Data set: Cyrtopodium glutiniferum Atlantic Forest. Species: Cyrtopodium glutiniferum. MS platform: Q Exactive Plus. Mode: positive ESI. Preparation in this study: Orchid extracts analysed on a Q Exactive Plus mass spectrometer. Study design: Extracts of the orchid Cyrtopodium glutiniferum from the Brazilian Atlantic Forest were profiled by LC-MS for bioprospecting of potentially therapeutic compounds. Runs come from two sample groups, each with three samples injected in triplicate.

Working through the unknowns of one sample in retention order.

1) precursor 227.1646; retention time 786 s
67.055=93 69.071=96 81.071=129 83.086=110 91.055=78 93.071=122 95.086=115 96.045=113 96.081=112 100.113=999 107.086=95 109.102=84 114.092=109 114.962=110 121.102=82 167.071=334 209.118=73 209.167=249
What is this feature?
C13H23O3+; most likely C13H22O3 as [M+H]+. No structure assigned. Some main peaks are unassigned, so the spectrum may be mixed.

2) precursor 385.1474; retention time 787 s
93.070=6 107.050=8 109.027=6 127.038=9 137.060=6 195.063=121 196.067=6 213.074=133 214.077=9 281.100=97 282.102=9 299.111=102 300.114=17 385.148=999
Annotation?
[M+Na]+ of C16H26O9, probably CC(O)CC(=O)OC(C)CC(=O)OC(C)CC(=O)OC(C)CC(=O)O. Likely class: Carboxylic acids and derivatives. (p = 0.78).
Candidates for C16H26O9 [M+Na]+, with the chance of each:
  CC(O)CC(=O)OC(C)CC(=O)OC(C)CC(=O)OC(C)CC(=O)O: 78%
  none of these: 22%
Fragment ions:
  93.070 = C7H9+
  107.050 = C7H7O+
  109.027 = C4H6NaO2+
  127.038 = C4H8NaO3+
  137.060 = C8H9O2+
  195.063 = C8H12NaO4+
  213.074 = C8H14NaO5+
  281.100 = C12H18NaO6+
  299.111 = C12H20NaO7+ loss of C4H6O2
  385.148 = C16H26NaO9+ precursor

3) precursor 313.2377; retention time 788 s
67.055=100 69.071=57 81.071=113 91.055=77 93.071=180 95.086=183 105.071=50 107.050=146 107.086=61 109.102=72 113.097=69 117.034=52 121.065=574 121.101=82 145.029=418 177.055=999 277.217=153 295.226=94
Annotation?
Ion formula C18H33O4+; adduct and structure open. (p = 0.98).
Fragment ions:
  67.055 = C5H7+
  69.071 = C5H9+
  81.071 = C6H9+
  91.055 = C7H7+
  93.071 = C7H9+
  95.086 = C7H11+
  105.071 = C8H9+
  107.050 = C7H7O+
  107.086 = C8H11+
  109.102 = C8H13+
  113.097 = C7H13O+
  117.034 = C8H5O+
  121.065 = C8H9O+
  121.101 = C9H13+
  277.217 = C18H29O2+ loss of 2 H2O

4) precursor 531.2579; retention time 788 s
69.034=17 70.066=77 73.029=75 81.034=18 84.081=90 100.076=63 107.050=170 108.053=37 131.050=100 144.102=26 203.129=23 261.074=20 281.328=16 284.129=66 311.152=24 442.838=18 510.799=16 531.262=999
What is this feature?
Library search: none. No confident formula. Fragments with one fitting formula: 144.102 C7H14NO2+, 107.050 C7H7O+, 100.076 C5H10NO+, 84.081 C5H10N+, 81.034 C5H5O+, 73.029 C3H5O2+, 70.066 C4H8N+, 69.034 C4H5O+.

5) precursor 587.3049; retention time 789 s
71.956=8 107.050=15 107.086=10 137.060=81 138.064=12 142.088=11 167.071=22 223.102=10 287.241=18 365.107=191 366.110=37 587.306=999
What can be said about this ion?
C27H48NaO12+; most likely C27H48O12 as [M+Na]+. No structure assigned. Another ion of the same compound would help confirm this. (p = 0.73).
Fragment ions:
  107.050 = C7H7O+
  107.086 = C8H11+
  137.060 = C8H9O2+
  167.071 = C9H11O3+
  365.107 = C12H22NaO11+
  587.306 = C27H48NaO12+ precursor

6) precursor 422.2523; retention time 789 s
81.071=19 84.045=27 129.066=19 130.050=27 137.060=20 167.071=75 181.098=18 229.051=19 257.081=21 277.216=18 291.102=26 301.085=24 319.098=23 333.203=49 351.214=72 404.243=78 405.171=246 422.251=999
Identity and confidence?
Ion formula C21H37NNaO6+; adduct and structure open. Another ion of the same compound would help confirm this.

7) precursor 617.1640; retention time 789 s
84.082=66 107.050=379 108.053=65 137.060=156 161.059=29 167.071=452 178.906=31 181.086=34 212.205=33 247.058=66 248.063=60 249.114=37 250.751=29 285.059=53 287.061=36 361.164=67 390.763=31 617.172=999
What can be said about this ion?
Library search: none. No confident formula. Fragments with one fitting formula: 107.050 C7H7O+, 84.082 C5H10N+.

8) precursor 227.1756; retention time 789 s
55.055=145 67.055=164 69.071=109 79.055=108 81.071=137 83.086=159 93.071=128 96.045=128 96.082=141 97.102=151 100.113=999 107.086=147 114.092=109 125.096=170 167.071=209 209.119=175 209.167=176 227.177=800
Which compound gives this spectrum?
Ion formula probably C12H23N2O2+. (p = 0.80).
Fragment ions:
  55.055 = C4H7+
  67.055 = C5H7+
  69.071 = C5H9+
  79.055 = C6H7+
  81.071 = C6H9+
  83.086 = C6H11+
  93.071 = C7H9+
  96.045 = C5H6NO+
  96.082 = C6H10N+
  97.102 = C7H13+
  100.113 = C6H14N+
  107.086 = C8H11+
  114.092 = C6H12NO+
  125.096 = C8H13O+
  227.177 = C12H23N2O2+ precursor

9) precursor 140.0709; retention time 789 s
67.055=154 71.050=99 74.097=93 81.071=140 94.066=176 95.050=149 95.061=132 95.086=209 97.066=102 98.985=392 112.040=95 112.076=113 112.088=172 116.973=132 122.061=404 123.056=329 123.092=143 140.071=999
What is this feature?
Ion formula C7H10NO2+; adduct and structure open.

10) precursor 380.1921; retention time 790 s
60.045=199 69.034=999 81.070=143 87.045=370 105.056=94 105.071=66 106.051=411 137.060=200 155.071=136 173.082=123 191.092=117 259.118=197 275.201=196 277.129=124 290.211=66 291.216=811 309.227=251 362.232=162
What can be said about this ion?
Ion formula C16H30NO9+; adduct and structure open. Likely class: Carboxylic acids and derivatives. This scan alone may not settle the call. (p = 0.92).
Fragment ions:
  69.034 = C4H5O+
  81.070 = C6H9+
  87.045 = C4H7O2+
  105.056 = C4H9O3+
  105.071 = C8H9+
  137.060 = C8H9O2+
  155.071 = C8H11O3+
  173.082 = C8H13O4+
  191.092 = C8H15O5+
  259.118 = C12H19O6+
  277.129 = C12H21O7+

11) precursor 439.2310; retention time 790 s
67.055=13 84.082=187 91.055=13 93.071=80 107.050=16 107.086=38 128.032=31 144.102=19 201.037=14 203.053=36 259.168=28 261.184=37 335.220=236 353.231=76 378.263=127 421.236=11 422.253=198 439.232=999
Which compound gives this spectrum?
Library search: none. No confident formula. Losses from the precursor: C3H2O3 to 353.231, C6H12O6 to 259.168. Fragments with one fitting formula: 144.102 C7H14NO2+, 107.086 C8H11+, 107.050 C7H7O+, 93.071 C7H9+, 91.055 C7H7+, 84.082 C5H10N+.

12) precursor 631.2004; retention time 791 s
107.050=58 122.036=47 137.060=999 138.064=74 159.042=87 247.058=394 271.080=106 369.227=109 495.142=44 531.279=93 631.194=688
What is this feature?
C29H36NaO14+; most likely C29H36O14 as [M+Na]+. No structure assigned. (p = 0.90).
Fragment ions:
  107.050 = C7H7O+
  137.060 = C8H9O2+
  159.042 = C8H8NaO2+
  247.058 = C11H12NaO5+
  271.080 = C10H16NaO7+

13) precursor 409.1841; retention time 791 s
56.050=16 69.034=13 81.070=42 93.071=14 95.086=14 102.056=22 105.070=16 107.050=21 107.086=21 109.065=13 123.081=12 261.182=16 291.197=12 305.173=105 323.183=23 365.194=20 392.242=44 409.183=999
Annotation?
Ion formula probably C19H30NaO8+. This scan alone may not settle the call.

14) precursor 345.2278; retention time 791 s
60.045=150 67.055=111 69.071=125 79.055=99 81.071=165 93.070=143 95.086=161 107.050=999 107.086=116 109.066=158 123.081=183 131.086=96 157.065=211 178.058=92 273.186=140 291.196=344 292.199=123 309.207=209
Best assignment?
C18H33O6+; most likely C18H32O6 as [M+H]+. No structure assigned. (p = 0.76).
Fragment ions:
  67.055 = C5H7+
  69.071 = C5H9+
  79.055 = C6H7+
  81.071 = C6H9+
  93.070 = C7H9+
  95.086 = C7H11+
  107.050 = C7H7O+
  107.086 = C8H11+
  109.066 = C7H9O+
  123.081 = C8H11O+
  131.086 = C10H11+
  157.065 = C11H9O+
  273.186 = C18H25O2+ loss of H8O4
  309.207 = C18H29O4+ loss of 2 H2O

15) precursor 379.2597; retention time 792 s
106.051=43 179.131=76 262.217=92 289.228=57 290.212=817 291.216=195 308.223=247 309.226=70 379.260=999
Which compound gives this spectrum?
C21H35N2O4+; most likely C21H34N2O4 as [M+H]+. No structure assigned.

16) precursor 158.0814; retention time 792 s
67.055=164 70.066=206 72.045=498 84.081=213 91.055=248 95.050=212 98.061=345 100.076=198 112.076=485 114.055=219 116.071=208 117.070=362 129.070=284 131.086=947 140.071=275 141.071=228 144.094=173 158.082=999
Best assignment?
C7H12NO3+; most likely C7H11NO3 as [M+H]+. No structure assigned. (p = 0.75).
Fragment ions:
  67.055 = C5H7+ loss of C2H5NO3
  70.066 = C4H8N+ loss of C3H4O3
  72.045 = C3H6NO+ loss of C4H6O2
  84.081 = C5H10N+ loss of C2H2O3
  95.050 = C6H7O+ loss of CH5NO2
  98.061 = C5H8NO+ loss of C2H4O2
  100.076 = C5H10NO+ loss of C2H2O2
  112.076 = C6H10NO+ loss of CH2O2
  114.055 = C5H8NO2+ loss of C2H4O
  116.071 = C5H10NO2+ loss of C2H2O
  140.071 = C7H10NO2+ loss of H2O
  158.082 = C7H12NO3+ precursor

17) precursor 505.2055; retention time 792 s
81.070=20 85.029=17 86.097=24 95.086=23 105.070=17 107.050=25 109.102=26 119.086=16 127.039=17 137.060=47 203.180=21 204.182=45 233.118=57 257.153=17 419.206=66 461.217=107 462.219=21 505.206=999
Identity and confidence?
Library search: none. No confident formula. Losses from the precursor: CO2 to 461.217, C3H2O3 to 419.206. Fragments with one fitting formula: 127.039 C6H7O3+, 119.086 C9H11+, 109.102 C8H13+, 107.050 C7H7O+, 105.070 C8H9+, 95.086 C7H11+, 86.097 C5H12N+, 85.029 C4H5O2+, 81.070 C6H9+.

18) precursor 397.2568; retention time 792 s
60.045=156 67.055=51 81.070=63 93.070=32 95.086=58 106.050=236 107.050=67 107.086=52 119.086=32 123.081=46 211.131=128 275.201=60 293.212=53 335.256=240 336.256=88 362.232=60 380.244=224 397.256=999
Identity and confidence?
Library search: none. No confident formula. Fragments with one fitting formula: 123.081 C8H11O+, 119.086 C9H11+, 107.086 C8H11+, 107.050 C7H7O+, 106.050 C3H8NO3+, 95.086 C7H11+, 93.070 C7H9+, 81.070 C6H9+.

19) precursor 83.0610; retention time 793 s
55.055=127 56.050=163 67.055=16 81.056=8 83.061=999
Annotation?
Ion formula probably C4H7N2+. (p = 0.83).
Candidates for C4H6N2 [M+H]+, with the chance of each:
  Fomepizole, Cc1cn[nH]c1: 9%
  4-methylimidazole, Cc1cnc[nH]1: 7%
  1-Methylimidazole, Cn1ccnc1: 5%
  2-Methylimidazole, Cc1ncc[nH]1: 4%
  none of these: 75%
Fragment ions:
  56.050 = C3H6N+ loss of HCN

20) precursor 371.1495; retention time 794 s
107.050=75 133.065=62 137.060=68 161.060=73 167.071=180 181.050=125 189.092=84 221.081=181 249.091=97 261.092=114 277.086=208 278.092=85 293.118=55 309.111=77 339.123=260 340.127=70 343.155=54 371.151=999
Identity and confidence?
Ion formula C21H23O6+; adduct and structure open. (p = 1.00).
Fragment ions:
  107.050 = C7H7O+
  133.065 = C9H9O+
  137.060 = C8H9O2+
  161.060 = C10H9O2+
  167.071 = C9H11O3+
  181.050 = C9H9O4+
  189.092 = C12H13O2+
  261.092 = C18H13O2+
  293.118 = C19H17O3+ loss of C2H6O3
  343.155 = C20H23O5+ loss of CO
  371.151 = C21H23O6+ precursor

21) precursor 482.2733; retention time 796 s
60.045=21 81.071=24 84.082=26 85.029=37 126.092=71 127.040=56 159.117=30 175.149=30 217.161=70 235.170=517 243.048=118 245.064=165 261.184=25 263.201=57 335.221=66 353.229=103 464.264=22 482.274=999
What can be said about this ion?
C23H41NNaO8+; most likely C23H41NO8 as [M+Na]+. No structure assigned. Likely class: Carboxylic acids and derivatives. Another ion of the same compound would help confirm this. (p = 0.86).
Fragment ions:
  60.045 = C2H6NO+
  81.071 = C6H9+
  84.082 = C5H10N+
  85.029 = C4H5O2+
  126.092 = C7H12NO+
  127.040 = C6H7O3+
  159.117 = C12H15+
  175.149 = C13H19+
  217.161 = C15H21O+
  235.170 = C15H23O2+
  243.048 = C8H12NaO7+
  245.064 = C8H14NaO7+
  261.184 = C15H26NaO2+
  335.221 = C18H32NaO4+
  464.264 = C23H39NNaO7+ loss of H2O
  482.274 = C23H41NNaO8+ precursor

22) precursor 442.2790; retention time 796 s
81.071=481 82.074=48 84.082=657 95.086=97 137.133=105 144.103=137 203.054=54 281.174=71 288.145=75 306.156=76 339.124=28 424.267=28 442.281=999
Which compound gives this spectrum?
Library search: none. No confident formula. Fragments with one fitting formula: 144.103 C7H14NO2+, 95.086 C7H11+, 84.082 C5H10N+, 81.071 C6H9+.

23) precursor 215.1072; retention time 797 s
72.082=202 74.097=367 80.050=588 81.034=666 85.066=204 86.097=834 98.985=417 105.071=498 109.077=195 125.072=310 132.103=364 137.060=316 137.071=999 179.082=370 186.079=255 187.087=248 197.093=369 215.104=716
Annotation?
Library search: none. No confident formula. Losses from the precursor: C6H6 to 137.060. Fragments with one fitting formula: 109.077 C6H9N2+, 105.071 C8H9+, 86.097 C5H12N+, 81.034 C5H5O+, 80.050 C5H6N+, 74.097 C4H12N+, 72.082 C4H10N+.

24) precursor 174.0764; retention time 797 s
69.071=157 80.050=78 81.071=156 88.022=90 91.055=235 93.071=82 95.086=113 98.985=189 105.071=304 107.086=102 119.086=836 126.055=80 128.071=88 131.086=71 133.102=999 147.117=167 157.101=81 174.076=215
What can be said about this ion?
Ion formula probably C7H12NO4+. This spectrum alone may not be enough to confirm it. Some main peaks are unassigned, so the spectrum may be mixed.

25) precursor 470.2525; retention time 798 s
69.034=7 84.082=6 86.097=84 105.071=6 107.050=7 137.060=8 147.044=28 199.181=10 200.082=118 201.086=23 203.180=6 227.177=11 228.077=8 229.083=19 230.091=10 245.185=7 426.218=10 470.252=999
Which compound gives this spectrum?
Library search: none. No confident formula. Fragments with one fitting formula: 107.050 C7H7O+, 105.071 C8H9+, 86.097 C5H12N+, 84.082 C5H10N+, 69.034 C4H5O+.
